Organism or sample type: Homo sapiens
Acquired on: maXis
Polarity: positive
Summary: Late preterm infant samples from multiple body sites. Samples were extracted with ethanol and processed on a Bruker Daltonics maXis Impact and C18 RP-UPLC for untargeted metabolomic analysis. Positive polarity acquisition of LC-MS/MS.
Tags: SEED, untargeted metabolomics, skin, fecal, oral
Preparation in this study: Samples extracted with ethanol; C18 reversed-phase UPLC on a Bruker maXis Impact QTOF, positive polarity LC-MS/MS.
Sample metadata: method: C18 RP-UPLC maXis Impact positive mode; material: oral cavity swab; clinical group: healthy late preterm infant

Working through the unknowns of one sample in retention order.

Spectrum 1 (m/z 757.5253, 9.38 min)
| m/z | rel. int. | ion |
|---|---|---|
| 757.5255 | 999 | C42H75N2NaO6P+ precursor |
| 184.0736 | 282 |  |
| 447.2952 | 45 |  |
| 117.0921 | 43 | C6H13O2+ |
| 505.3391 | 40 |  |
| 175.1328 | 34 | C9H19O3+ |
| 389.2521 | 34 |  |
| 233.1738 | 28 |  |
| 679.4666 | 24 |  |
| 563.3819 | 22 |  |
| 157.1046 | 21 |  |
| 621.4267 | 21 |  |
| 186.1252 | 19 | C11H17NNa+ |
| 445.2307 | 19 |  |
| 215.1492 | 15 |  |
| 331.2144 | 14 |  |
| 115.0780 | 14 |  |
| 185.0788 | 13 |  |
Annotation: Best ion formula, uncertain: C42H75N2NaO6P+. Another ion of the same compound would help confirm this. (p = 0.84)

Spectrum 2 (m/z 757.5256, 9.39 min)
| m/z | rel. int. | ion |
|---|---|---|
| 757.5256 | 999 | C42H75N2NaO6P+ precursor |
| 184.0738 | 187 |  |
| 389.2535 | 39 |  |
| 447.2932 | 35 |  |
| 117.0913 | 34 | C6H13O2+ |
| 505.3393 | 33 |  |
| 563.3778 | 33 |  |
| 621.4202 | 28 |  |
| 175.1336 | 27 | C9H19O3+ |
| 679.4656 | 24 |  |
| 186.1247 | 23 | C11H17NNa+ |
| 233.1751 | 23 |  |
| 737.5038 | 20 |  |
| 331.2093 | 19 |  |
| 445.2373 | 14 |  |
| 157.1025 | 13 | C12H13+ |
| 215.1462 | 13 |  |
| 157.1211 | 13 | C9H17O2+ |
Annotation: Best ion formula, uncertain: C42H75N2NaO6P+. Another ion of the same compound would help confirm this. (p = 0.86)

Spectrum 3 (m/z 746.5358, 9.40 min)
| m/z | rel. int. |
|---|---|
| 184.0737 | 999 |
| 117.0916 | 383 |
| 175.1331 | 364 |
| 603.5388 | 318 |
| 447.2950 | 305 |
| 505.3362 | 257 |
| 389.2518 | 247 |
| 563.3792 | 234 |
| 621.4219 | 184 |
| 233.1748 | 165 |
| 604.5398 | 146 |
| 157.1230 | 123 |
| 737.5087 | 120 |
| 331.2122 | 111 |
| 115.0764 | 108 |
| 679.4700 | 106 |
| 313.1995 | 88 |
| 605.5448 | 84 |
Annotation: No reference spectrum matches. Tentative formulas, best first: C47H72NO6+ 0.09.

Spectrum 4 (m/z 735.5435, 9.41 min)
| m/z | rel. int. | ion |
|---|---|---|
| 184.0733 | 999 | C5H15NO4P+ |
| 117.0920 | 858 | C6H13O2+ |
| 175.1335 | 774 | C9H19O3+ |
| 108.0871 | 725 |  |
| 87.0458 | 486 | C4H7O2+ |
| 157.1234 | 467 | C9H17O2+ |
| 233.1751 | 393 |  |
| 115.0759 | 383 | C6H11O2+ |
| 99.0823 | 298 | C6H11O+ |
| 137.1077 | 291 |  |
| 166.1298 | 144 |  |
| 309.2278 | 135 |  |
| 425.3123 | 135 |  |
| 367.2709 | 107 |  |
| 159.1375 | 105 | C9H19O2+ |
| 339.2913 | 103 |  |
| 185.0757 | 97 |  |
| 79.0657 | 96 |  |
Annotation: Best ion formula, uncertain: C42H76N2O6P+. A better scan would help confirm this. (p = 0.83)

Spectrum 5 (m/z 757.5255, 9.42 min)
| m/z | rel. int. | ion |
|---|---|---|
| 757.5247 | 999 | C42H75N2NaO6P+ precursor |
| 184.0734 | 77 |  |
| 117.0917 | 42 | C6H13O2+ |
| 389.2527 | 39 |  |
| 505.3375 | 38 |  |
| 447.2947 | 38 |  |
| 621.4210 | 32 |  |
| 175.1340 | 30 | C9H19O3+ |
| 563.3808 | 28 |  |
| 679.4657 | 24 |  |
| 186.1250 | 23 | C11H17NNa+ |
| 737.5040 | 17 |  |
| 331.2116 | 15 |  |
| 157.1050 | 15 |  |
| 506.3386 | 14 |  |
| 157.1238 | 13 | C9H17O2+ |
| 233.1761 | 13 |  |
| 313.2016 | 12 |  |
Annotation: Best ion formula, uncertain: C42H75N2NaO6P+. Another ion of the same compound would help confirm this. (p = 0.88)

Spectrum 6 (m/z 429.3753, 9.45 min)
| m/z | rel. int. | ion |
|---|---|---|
| 429.3753 | 999 | C29H49O2+ precursor |
| 411.3661 | 207 | C29H47O+ (loss of H2O) |
| 393.3517 | 124 | C29H45+ (loss of 2 H2O) |
| 175.1110 | 115 | C12H15O+ |
| 159.1184 | 76 | C12H15+ |
| 157.1034 | 67 | C12H13+ |
| 81.0723 | 57 |  |
| 147.1169 | 57 | C11H15+ |
| 412.3689 | 57 |  |
| 111.1172 | 56 | C8H15+ |
| 95.0847 | 55 | C7H11+ |
| 271.2101 | 52 |  |
| 427.3564 | 49 |  |
| 107.0878 | 49 |  |
| 137.1322 | 48 | C10H17+ |
| 149.0930 | 45 |  |
| 163.1129 | 45 | C11H15O+ |
| 109.1013 | 44 | C8H13+ |
Annotation: Best ion formula, uncertain: C29H49O2+. (p = 0.83)

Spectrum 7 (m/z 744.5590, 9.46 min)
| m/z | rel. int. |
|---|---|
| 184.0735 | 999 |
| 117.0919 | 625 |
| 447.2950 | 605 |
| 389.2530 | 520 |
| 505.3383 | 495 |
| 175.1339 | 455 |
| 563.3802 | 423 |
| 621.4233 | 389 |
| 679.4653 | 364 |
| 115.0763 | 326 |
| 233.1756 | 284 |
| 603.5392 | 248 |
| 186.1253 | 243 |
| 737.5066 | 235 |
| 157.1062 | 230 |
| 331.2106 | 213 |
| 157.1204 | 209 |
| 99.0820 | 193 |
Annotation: Best ion formula, uncertain: C41H79NO8P+.

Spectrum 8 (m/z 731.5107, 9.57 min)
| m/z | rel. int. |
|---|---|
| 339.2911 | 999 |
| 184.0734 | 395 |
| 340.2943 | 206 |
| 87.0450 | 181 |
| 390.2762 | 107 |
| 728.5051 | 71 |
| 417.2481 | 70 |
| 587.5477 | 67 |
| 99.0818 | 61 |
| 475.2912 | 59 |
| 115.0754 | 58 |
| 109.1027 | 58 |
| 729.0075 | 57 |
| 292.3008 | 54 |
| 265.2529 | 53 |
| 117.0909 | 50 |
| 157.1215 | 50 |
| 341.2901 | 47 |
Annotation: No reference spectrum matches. No formula scored well. By mass alone: 109.1027 C8H13+, 87.0450 C4H7O2+.

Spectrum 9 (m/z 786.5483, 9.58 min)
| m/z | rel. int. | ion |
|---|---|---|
| 786.5461 | 999 | C44H78NNaO7P+ precursor |
| 184.0740 | 350 |  |
| 447.2921 | 58 |  |
| 117.0923 | 44 | C6H13O2+ |
| 505.3372 | 41 |  |
| 563.3794 | 39 |  |
| 389.2520 | 35 |  |
| 175.1335 | 34 | C9H19O3+ |
| 621.4231 | 32 |  |
| 157.1057 | 26 |  |
| 679.4682 | 26 |  |
| 157.1213 | 24 | C9H17O2+ |
| 186.1246 | 23 | C11H17NNa+ |
| 331.2116 | 21 |  |
| 185.0769 | 21 |  |
| 737.5034 | 20 |  |
| 233.1753 | 18 | C12H25O4+ |
| 784.5994 | 18 |  |
Annotation: Best ion formula, uncertain: C44H78NNaO7P+. Another ion of the same compound would help confirm this. (p = 0.63)

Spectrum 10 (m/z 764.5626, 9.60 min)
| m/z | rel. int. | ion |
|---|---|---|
| 117.0921 | 999 | C6H13O2+ |
| 175.1329 | 826 | C9H19O3+ |
| 108.0864 | 692 |  |
| 233.1745 | 673 | C12H25O4+ |
| 184.0730 | 555 | C5H15NO4P+ |
| 157.1230 | 374 | C9H17O2+ |
| 87.0456 | 320 | C4H7O2+ |
| 137.1070 | 312 |  |
| 115.0770 | 311 | C6H11O2+ |
| 99.0815 | 237 | C6H11O+ |
| 166.1285 | 190 |  |
| 291.2184 | 150 |  |
| 367.2727 | 136 |  |
| 176.1386 | 132 |  |
| 79.0686 | 87 |  |
| 204.1550 | 83 |  |
| 101.0972 | 79 | C6H13O+ |
| 309.2250 | 73 |  |
Annotation: A weak lead: PC O-36:6, C44H78NO7P, [M+H]+. A better scan would help confirm this. (p = 0.52)

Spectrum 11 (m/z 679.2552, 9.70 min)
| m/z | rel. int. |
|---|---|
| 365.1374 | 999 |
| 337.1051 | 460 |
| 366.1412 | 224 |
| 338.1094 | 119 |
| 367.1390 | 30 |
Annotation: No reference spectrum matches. Tentative formulas, best first: C33H43O15+ 0.27; C40H39O10+ 0.10.

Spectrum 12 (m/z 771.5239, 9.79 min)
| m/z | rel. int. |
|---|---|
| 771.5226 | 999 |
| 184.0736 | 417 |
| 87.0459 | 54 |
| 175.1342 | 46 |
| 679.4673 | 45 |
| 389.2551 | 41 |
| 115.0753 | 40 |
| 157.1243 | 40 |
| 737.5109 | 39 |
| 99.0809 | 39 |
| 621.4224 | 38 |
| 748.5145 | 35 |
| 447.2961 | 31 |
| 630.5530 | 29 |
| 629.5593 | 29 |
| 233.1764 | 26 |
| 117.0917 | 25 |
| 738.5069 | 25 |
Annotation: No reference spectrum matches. No formula scored well. By mass alone: 157.1243 C9H17O2+, 87.0459 C4H7O2+.

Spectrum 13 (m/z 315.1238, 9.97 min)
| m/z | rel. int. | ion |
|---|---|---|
| 149.0601 | 999 | C9H9O2+ (loss of C9H10O3) |
| 105.0344 | 378 | C7H5O+ |
| 150.0645 | 101 |  |
| 106.0379 | 51 |  |
Annotation: Likely Diethylene glycol dibenzoate, O=C(OCCOCCOC(=O)c1ccccc1)c1ccccc1 or a close isomer (C18H18O5, [M+H]+). (p = 0.89).
Possible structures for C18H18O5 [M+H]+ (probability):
  Diethylene glycol dibenzoate, O=C(OCCOCCOC(=O)c1ccccc1)c1ccccc1: 45%
  not listed: 55%

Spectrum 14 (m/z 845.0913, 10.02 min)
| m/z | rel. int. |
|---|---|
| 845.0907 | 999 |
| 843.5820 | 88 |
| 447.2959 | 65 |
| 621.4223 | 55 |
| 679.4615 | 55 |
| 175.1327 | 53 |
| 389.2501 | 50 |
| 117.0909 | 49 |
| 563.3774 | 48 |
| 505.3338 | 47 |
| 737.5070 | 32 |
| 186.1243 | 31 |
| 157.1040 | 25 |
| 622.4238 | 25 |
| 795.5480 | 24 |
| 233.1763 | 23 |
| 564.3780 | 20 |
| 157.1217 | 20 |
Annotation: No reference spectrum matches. No formula scored well.

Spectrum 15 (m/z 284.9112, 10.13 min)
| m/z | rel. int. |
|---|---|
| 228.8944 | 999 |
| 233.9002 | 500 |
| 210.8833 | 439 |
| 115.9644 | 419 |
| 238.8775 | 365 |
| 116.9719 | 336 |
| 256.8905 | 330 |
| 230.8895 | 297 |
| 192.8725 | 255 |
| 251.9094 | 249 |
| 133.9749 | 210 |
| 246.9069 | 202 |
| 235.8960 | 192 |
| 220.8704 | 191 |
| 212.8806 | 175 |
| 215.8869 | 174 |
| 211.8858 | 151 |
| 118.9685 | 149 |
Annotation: Likely inorganic or metal-containing ion. (p = 0.80)
